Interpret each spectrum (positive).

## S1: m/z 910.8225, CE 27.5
# +++ > 30 %
71.0863 [C5H11+] / 627.5247 [C40H69NO4+•] / 85.1019 [C6H13+] / 95.0862 [C7H11+] / 628.5277 / 81.0706 [C6H9+] / 605.5426 [C38H71NO4+•] / 606.5458 / 83.0862 [C6H11+] / 69.0707 [C5H9+] / 121.1016 / 97.1018 [C7H13+] / 626.5215 / 67.0551 [C5H7+] / 109.1017 [C8H13+]
# ++ 5–30 %
604.5389 / 135.1172 / 111.1173 [C8H15+] / 93.0705 [C7H9+] / 91.0549 [C7H7+] / 653.5420 [C42H71NO4+•] / 107.0861 [C8H11+]
Identity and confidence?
Ion formula probably C59H108NO5+. Another ion of the same compound would help confirm this. Estimated probability 0.83. The spectrum may be mixed. Retention 1280 s.

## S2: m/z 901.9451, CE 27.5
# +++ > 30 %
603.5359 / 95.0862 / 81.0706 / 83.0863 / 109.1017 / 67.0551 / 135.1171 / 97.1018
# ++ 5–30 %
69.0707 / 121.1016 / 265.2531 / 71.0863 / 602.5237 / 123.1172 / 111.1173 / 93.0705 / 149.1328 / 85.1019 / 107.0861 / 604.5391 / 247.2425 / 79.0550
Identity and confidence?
By mass alone: 111.1173 C8H15+, 109.1017 C8H13+, 107.0861 C8H11+, 97.1018 C7H13+, 95.0862 C7H11+, 93.0705 C7H9+, 85.1019 C6H13+, 83.0863 C6H11+, 81.0706 C6H9+, 79.0550 C6H7+, 71.0863 C5H11+, 69.0707 C5H9+, 67.0551 C5H7+. No formula scored well. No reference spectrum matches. The spectrum may be mixed. Retention 1282 s.

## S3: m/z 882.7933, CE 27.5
# +++ > 30 %
339.2899 [C21H39O3+] / 95.0861 [C7H11+] / 625.5200 [C41H69O4+] / 81.0706 [C6H9+] / 67.0550 [C5H7+] / 109.1017 [C8H13+] / 121.1016 / 91.0548 [C7H7+] / 83.0862 [C6H11+] / 119.0860 [C9H11+]
# ++ 5–30 %
69.0707 [C5H9+] / 203.1798 [C15H23+] / 105.0704 [C8H9+] / 313.2741 / 135.1171 / 97.1018 [C7H13+] / 93.0705 [C7H9+] / 133.1015 [C10H13+] / 240.2689 [C16H34N+] / 107.0860 [C8H11+] / 79.0549 [C6H7+] / 71.0863 [C5H11+]
Identity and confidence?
Ion formula probably C57H104NO5+. Estimated probability 0.55. Retention 1282 s.

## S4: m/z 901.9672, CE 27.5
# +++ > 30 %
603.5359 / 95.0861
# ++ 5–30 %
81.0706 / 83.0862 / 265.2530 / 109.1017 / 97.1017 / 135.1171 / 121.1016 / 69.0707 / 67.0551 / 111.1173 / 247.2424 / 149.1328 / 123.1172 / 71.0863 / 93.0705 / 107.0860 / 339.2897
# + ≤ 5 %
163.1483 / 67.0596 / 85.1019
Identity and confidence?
By mass alone: 111.1173 C8H15+, 109.1017 C8H13+, 107.0860 C8H11+, 97.1017 C7H13+, 95.0861 C7H11+, 93.0705 C7H9+, 83.0862 C6H11+, 81.0706 C6H9+, 71.0863 C5H11+, 69.0707 C5H9+, 67.0551 C5H7+. No formula scored well. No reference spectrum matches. The spectrum may be mixed. Retention 1284 s.

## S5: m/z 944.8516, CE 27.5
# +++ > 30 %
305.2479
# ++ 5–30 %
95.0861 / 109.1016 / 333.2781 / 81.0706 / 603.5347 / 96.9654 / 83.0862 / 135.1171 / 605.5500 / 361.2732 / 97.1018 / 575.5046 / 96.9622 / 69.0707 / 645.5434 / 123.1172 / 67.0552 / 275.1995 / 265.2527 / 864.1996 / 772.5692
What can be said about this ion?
By mass alone: 109.1016 C8H13+, 97.1018 C7H13+, 95.0861 C7H11+, 83.0862 C6H11+, 81.0706 C6H9+, 69.0707 C5H9+, 67.0552 C5H7+. No formula scored well. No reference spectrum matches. Retention 1284 s.

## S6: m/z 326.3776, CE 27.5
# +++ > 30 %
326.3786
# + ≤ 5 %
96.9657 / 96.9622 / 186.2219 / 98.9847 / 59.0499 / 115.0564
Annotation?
Ion formula probably C22H48N+. Retention 1285 s.

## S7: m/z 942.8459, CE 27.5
# +++ > 30 %
95.0861 [C7H11+] / 96.9639 / 81.0706 [C6H9+] / 83.0863 [C6H11+] / 109.1017 [C8H13+] / 67.0551 [C5H7+] / 69.0706 [C5H9+] / 135.1171 / 123.1172 / 121.1018 / 97.1017 [C7H13+] / 71.0862 [C5H11+]
# ++ 5–30 %
111.1173 [C8H15+] / 643.5590 [C41H73NO4+•] / 79.0549 [C6H7+] / 107.0860 [C8H11+] / 85.1019 [C6H13+] / 93.0705 [C7H9+] / 133.1012 [C10H13+] / 110.1047 / 137.1326 / 149.1329
Annotation?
Ion formula probably C60H112NO6+. Estimated probability 0.80. Retention 1285 s.

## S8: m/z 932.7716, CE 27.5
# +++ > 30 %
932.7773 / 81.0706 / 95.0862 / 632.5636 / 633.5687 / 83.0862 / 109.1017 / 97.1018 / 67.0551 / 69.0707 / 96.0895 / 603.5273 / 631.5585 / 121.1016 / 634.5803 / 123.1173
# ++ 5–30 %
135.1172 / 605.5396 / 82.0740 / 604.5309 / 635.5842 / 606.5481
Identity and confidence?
By mass alone: 109.1017 C8H13+, 97.1018 C7H13+, 95.0862 C7H11+, 83.0862 C6H11+, 81.0706 C6H9+, 69.0707 C5H9+, 67.0551 C5H7+. No formula scored well. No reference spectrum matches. The spectrum may be mixed. Retention 1285 s.

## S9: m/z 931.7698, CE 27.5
# +++ > 30 %
95.0861 [C7H11+] / 81.0706 [C6H9+] / 632.5634 / 631.5586 / 109.1017 [C8H13+] / 83.0862 [C6H11+] / 67.0551 [C5H7+] / 69.0707 [C5H9+] / 97.1017 [C7H13+] / 121.1016 / 135.1171 / 604.5327 / 603.5269 / 931.7735 [precursor] / 96.0895 / 123.1172 / 633.5743 / 634.5790 / 630.5547
# ++ 5–30 %
602.5235 / 605.5432 / 82.0739
Which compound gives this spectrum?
Ion formula probably C59H104NaO6+. The spectrum may be mixed. Retention 1285 s.

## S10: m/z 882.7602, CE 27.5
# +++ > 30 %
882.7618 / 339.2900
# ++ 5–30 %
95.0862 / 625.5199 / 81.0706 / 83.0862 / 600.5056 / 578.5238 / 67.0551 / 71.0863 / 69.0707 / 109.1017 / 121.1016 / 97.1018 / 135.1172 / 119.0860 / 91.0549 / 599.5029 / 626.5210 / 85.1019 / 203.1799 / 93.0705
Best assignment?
Ion formula probably C55H102NaO6+. The spectrum may be mixed. Retention 1287 s.

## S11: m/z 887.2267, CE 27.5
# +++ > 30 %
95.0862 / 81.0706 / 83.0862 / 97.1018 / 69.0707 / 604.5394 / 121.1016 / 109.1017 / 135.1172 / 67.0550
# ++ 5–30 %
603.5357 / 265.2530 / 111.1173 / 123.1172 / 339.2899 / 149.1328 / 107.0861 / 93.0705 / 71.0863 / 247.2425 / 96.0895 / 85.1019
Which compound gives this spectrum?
By mass alone: 111.1173 C8H15+, 109.1017 C8H13+, 107.0861 C8H11+, 97.1018 C7H13+, 95.0862 C7H11+, 93.0705 C7H9+, 85.1019 C6H13+, 83.0862 C6H11+, 81.0706 C6H9+, 71.0863 C5H11+, 69.0707 C5H9+, 67.0550 C5H7+. No formula scored well. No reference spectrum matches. The spectrum may be mixed. Retention 1287 s.

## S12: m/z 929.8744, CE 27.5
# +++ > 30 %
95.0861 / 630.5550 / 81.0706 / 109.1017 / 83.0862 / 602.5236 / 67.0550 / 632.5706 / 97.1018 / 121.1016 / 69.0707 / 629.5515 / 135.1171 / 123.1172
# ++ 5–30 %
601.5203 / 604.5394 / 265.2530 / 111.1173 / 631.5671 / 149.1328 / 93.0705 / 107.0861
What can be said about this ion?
By mass alone: 111.1173 C8H15+, 109.1017 C8H13+, 107.0861 C8H11+, 97.1018 C7H13+, 95.0861 C7H11+, 93.0705 C7H9+, 83.0862 C6H11+, 81.0706 C6H9+, 69.0707 C5H9+, 67.0550 C5H7+. No formula scored well. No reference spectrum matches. The spectrum may be mixed. Retention 1287 s.

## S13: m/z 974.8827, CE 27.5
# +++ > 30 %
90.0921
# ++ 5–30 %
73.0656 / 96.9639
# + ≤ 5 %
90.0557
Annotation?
By mass alone: 90.0921 C4H12NO+, 73.0656 C4H9O+. No formula scored well. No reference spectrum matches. Retention 1287 s.

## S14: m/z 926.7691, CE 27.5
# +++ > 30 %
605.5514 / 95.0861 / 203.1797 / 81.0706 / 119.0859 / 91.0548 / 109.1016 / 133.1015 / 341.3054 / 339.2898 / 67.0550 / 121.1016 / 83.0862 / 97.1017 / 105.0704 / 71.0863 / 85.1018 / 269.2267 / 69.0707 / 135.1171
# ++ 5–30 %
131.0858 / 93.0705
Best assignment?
By mass alone: 133.1015 C10H13+, 131.0858 C10H11+, 119.0859 C9H11+, 109.1016 C8H13+, 105.0704 C8H9+, 97.1017 C7H13+, 95.0861 C7H11+, 93.0705 C7H9+, 91.0548 C7H7+, 85.1018 C6H13+, 83.0862 C6H11+, 81.0706 C6H9+, 71.0863 C5H11+, 69.0707 C5H9+, 67.0550 C5H7+. Possible markers: 91.0548 (benzyl or tropylium). No formula scored well. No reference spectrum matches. The spectrum may be mixed. Retention 1287 s.

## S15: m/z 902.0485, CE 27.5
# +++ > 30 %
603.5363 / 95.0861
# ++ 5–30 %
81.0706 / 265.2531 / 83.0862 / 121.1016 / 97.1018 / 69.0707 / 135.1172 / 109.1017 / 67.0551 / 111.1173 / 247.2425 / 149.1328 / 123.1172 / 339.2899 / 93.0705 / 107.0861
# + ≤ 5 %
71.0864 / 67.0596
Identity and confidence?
By mass alone: 111.1173 C8H15+, 109.1017 C8H13+, 107.0861 C8H11+, 97.1018 C7H13+, 95.0861 C7H11+, 93.0705 C7H9+, 83.0862 C6H11+, 81.0706 C6H9+, 69.0707 C5H9+, 67.0551 C5H7+. No formula scored well. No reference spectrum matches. The spectrum may be mixed. Retention 1288 s.

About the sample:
Organism: Homo sapiens
Acquired on: Thermo Q Exactive Orbitrap
Study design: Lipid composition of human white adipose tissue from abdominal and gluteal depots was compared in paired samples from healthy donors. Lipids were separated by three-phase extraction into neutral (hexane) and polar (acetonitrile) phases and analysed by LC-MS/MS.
Extract: hexane phase (neutral lipids)
Clinical group: healthy
Material: adipose tissue
This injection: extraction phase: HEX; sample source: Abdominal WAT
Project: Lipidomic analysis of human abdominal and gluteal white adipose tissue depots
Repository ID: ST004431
